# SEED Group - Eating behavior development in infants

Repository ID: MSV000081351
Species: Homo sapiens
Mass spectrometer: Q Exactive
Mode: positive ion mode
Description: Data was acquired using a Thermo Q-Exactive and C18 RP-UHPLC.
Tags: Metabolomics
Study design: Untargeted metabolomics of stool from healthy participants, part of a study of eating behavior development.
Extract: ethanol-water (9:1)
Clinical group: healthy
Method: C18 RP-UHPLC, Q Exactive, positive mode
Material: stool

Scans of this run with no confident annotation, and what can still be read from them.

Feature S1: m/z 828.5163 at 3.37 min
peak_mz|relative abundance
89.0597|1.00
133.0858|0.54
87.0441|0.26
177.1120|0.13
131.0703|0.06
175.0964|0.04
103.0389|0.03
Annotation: Likely OCCOCCOCCOCCOCCOCCOCCOCCOCCOCCOCCOCCOCCOCCOCCOCCOCCOCCO (C36H74O19, [M+NH4]+). Likely class: Organooxygen compounds.
Assigned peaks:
  m/z 87.0441 C4H7O2+
  m/z 89.0597 C4H9O2+ (piece *CCOCCO)
  m/z 131.0703 C6H11O3+
  m/z 175.0964 C8H15O4+
  m/z 177.1120 C8H17O4+ (piece *CCOCCOCCOCCO)
Chance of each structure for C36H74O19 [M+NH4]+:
  OCCOCCOCCOCCOCCOCCOCCOCCOCCOCCOCCOCCOCCOCCOCCOCCOCCOCCO (70%)
  other (30%)

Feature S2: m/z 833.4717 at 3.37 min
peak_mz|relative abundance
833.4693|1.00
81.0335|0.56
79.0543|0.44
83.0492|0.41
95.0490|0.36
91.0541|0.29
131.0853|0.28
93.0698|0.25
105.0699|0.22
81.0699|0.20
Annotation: [M+Na]+ of C36H74O19; best candidate, uncertain: OCCOCCOCCOCCOCCOCCOCCOCCOCCOCCOCCOCCOCCOCCOCCOCCOCCOCCO. Likely class: Organooxygen compounds. This ion alone may not settle the call.
Assigned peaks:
  m/z 79.0543 C6H7+
  m/z 81.0335 C5H5O+
  m/z 81.0699 C6H9+
  m/z 83.0492 C5H7O+
  m/z 91.0541 C7H7+
  m/z 93.0698 C7H9+
  m/z 95.0490 C6H7O+
  m/z 105.0699 C8H9+
  m/z 131.0853 C10H11+
  m/z 833.4693 C36H74NaO19+ (precursor)

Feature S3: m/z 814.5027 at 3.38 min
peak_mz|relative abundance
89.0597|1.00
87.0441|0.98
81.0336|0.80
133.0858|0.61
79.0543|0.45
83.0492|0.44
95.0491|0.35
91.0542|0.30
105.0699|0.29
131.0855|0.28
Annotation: Likely formula C35H72O19 ([M+NH4]+, ion C35H76NO19+). A better scan would help confirm this.
Assigned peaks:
  m/z 79.0543 C6H7+
  m/z 81.0336 C5H5O+
  m/z 83.0492 C5H7O+
  m/z 87.0441 C4H7O2+
  m/z 89.0597 C4H9O2+
  m/z 91.0542 C7H7+
  m/z 95.0491 C6H7O+
  m/z 105.0699 C8H9+
  m/z 131.0855 C10H11+

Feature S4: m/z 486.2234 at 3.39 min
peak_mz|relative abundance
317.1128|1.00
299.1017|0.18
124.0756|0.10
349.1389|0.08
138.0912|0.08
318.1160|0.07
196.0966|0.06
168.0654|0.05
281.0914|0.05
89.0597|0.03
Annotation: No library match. Ranked ion formulas (unconfirmed): C25H32N3O7+, score 0.21. Small ions: 168.0654 C8H10NO3+, 138.0912 C8H12NO+, 124.0756 C7H10NO+.

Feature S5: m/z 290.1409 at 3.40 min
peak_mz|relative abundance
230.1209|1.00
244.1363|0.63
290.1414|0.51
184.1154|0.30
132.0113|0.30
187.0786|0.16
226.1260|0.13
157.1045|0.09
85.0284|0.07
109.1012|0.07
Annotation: Likely formula C13H23NO4S ([M+H]+, ion C13H24NO4S+). Likely class: Carboxylic acids and derivatives.
Assigned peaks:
  m/z 85.0284 C4H5O2+
  m/z 109.1012 C8H13+
  m/z 132.0113 C4H6NO2S+
  m/z 157.1045 C9H17S+
  m/z 184.1154 C10H18NS+
  m/z 187.0786 C9H15O2S+
  m/z 226.1260 C12H20NOS+ (CH2O2 + H2O lost)
  m/z 230.1209 C11H20NO2S+ (C2H4O2 lost)
  m/z 244.1363 C12H22NO2S+ (CH2O2 lost)
  m/z 290.1414 C13H24NO4S+ (precursor)

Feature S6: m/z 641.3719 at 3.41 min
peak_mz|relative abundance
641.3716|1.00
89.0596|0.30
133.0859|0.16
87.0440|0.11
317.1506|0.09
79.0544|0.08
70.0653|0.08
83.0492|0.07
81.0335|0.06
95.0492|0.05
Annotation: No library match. No confident formula. Small ions: 95.0492 C6H7O+, 89.0596 C4H9O2+, 87.0440 C4H7O2+, 83.0492 C5H7O+, 81.0335 C5H5O+, 79.0544 C6H7+, 70.0653 C4H8N+. Commonly read as 89.0596 (polyethylene glycol unit), 70.0653 (proline immonium), though other structures fit.

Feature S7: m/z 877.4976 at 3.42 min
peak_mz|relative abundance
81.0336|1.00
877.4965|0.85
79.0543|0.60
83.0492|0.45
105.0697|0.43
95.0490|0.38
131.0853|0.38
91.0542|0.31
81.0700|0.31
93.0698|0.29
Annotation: [M+Na]+ of C38H78O20; best candidate, uncertain: OCCOCCOCCOCCOCCOCCOCCOCCOCCOCCOCCOCCOCCOCCOCCOCCOCCOCCOCCO. Likely class: Organooxygen compounds. This ion alone may not settle the call.
Assigned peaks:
  m/z 79.0543 C6H7+
  m/z 81.0336 C5H5O+
  m/z 81.0700 C6H9+
  m/z 83.0492 C5H7O+
  m/z 91.0542 C7H7+
  m/z 93.0698 C7H9+
  m/z 95.0490 C6H7O+
  m/z 105.0697 C8H9+
  m/z 131.0853 C10H11+
  m/z 877.4965 C38H78NaO20+ (precursor)

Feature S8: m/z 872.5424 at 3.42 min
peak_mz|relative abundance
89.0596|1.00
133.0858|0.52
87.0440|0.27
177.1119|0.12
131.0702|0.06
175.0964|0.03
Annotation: Likely OCCOCCOCCOCCOCCOCCOCCOCCOCCOCCOCCOCCOCCOCCOCCOCCOCCOCCOCCO (C38H78O20, [M+NH4]+). Likely class: Organooxygen compounds.
Assigned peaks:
  m/z 87.0440 C4H7O2+
  m/z 89.0596 C4H9O2+ (piece *CCOCCO)
  m/z 131.0702 C6H11O3+
  m/z 177.1119 C8H17O4+ (piece *CCOCCOCCOCCO)
Chance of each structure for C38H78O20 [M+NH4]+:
  OCCOCCOCCOCCOCCOCCOCCOCCOCCOCCOCCOCCOCCOCCOCCOCCOCCOCCOCCO (73%)
  other (27%)

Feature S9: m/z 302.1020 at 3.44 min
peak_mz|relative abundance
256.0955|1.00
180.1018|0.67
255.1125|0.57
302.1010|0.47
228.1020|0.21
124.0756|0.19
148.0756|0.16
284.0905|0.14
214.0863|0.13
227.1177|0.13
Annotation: Ion formula probably C16H16NO5+.

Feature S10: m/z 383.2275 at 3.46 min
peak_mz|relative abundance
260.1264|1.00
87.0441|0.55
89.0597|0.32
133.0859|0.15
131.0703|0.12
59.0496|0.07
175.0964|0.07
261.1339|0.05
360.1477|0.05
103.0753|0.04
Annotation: Likely formula C17H34O9 ([M+H]+, ion C17H35O9+).
Assigned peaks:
  m/z 59.0496 C3H7O+
  m/z 87.0441 C4H7O2+
  m/z 89.0597 C4H9O2+
  m/z 103.0753 C5H11O2+
  m/z 131.0703 C6H11O3+
  m/z 175.0964 C8H15O4+

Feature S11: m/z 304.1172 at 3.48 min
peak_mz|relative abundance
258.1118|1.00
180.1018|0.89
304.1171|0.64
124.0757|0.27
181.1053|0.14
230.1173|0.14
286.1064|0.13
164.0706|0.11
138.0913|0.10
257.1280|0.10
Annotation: Composition C16H18NO5+; not identified further. A better scan would help confirm this.
Assigned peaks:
  m/z 124.0757 C7H10NO+
  m/z 138.0913 C8H12NO+
  m/z 164.0706 C9H10NO2+
  m/z 180.1018 C10H14NO2+
  m/z 230.1173 C14H16NO2+ (C2H2O3 lost)
  m/z 258.1118 C15H16NO3+ (CH2O2 lost)
  m/z 286.1064 C16H16NO4+ (H2O lost)
  m/z 304.1171 C16H18NO5+ (precursor)

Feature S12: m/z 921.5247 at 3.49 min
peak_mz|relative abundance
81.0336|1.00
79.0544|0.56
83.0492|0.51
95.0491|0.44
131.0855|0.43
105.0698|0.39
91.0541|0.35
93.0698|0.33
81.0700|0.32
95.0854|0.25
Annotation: [M+Na]+ of C40H82O21; best candidate, uncertain: OCCOCCOCCOCCOCCOCCOCCOCCOCCOCCOCCOCCOCCOCCOCCOCCOCCOCCOCCOCCO. A better scan would help confirm this.
Assigned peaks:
  m/z 79.0544 C6H7+
  m/z 81.0336 C5H5O+
  m/z 81.0700 C6H9+
  m/z 83.0492 C5H7O+
  m/z 91.0541 C7H7+
  m/z 93.0698 C7H9+
  m/z 95.0491 C6H7O+
  m/z 95.0854 C7H11+
  m/z 105.0698 C8H9+
  m/z 131.0855 C10H11+
Chance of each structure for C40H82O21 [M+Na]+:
  OCCOCCOCCOCCOCCOCCOCCOCCOCCOCCOCCOCCOCCOCCOCCOCCOCCOCCOCCOCCO (60%)
  other (40%)

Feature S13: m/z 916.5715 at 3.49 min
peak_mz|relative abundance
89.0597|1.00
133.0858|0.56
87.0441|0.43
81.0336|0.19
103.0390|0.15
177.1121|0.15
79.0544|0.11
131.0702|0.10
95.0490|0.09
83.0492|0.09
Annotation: [M+NH4]+ of C40H82O21; best candidate, uncertain: OCCOCCOCCOCCOCCOCCOCCOCCOCCOCCOCCOCCOCCOCCOCCOCCOCCOCCOCCOCCO. A better scan would help confirm this.
Assigned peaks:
  m/z 79.0544 C6H7+
  m/z 81.0336 C5H5O+
  m/z 83.0492 C5H7O+
  m/z 87.0441 C4H7O2+
  m/z 89.0597 C4H9O2+
  m/z 95.0490 C6H7O+
  m/z 103.0390 C4H7O3+
  m/z 131.0702 C6H11O3+
  m/z 177.1121 C8H17O4+
Chance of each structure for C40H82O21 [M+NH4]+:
  OCCOCCOCCOCCOCCOCCOCCOCCOCCOCCOCCOCCOCCOCCOCCOCCOCCOCCOCCOCCO (62%)
  other (38%)

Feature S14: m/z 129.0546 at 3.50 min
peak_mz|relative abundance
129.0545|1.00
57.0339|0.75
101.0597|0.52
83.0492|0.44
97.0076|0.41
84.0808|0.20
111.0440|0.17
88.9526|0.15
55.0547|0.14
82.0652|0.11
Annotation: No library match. No confident formula. Mass differences fit H2O to 111.0440, CO to 101.0597, CH2O2 to 83.0492, C2H2O3 to 55.0547. Small ions: 111.0440 C6H7O2+, 101.0597 C5H9O2+, 83.0492 C5H7O+, 57.0339 C3H5O+, 55.0547 C4H7+.

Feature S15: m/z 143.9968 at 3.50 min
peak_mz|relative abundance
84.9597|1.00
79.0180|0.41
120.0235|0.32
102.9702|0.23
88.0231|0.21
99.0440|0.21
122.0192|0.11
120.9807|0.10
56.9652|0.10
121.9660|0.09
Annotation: Likely inorganic or metal-containing ion. A better scan would help confirm this.
